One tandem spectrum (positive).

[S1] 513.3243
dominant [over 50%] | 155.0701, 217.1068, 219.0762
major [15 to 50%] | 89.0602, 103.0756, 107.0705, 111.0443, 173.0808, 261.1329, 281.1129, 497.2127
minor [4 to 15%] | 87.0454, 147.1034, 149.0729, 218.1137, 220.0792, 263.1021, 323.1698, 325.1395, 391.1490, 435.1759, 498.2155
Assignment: Ion C24H49O11+, likely [M+H]+ of C24H48O11; structure open. A better scan would help confirm this. RT = 3.9 min.
Candidates for C24H48O11 [M+H]+, with the chance of each: 12% C=CCOCCOCCOCCOCCOCCOCCOCCOCCOCCOCCOC; 88% other

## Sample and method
Organism or sample type: Homo sapiens
Instrument: Q Exactive
Preparation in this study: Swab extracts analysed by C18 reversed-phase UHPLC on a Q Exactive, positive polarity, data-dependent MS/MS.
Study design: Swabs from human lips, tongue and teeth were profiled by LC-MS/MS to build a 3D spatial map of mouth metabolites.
Material: mouth swab
Method: C18 RP-UHPLC, Q Exactive, positive mode
Data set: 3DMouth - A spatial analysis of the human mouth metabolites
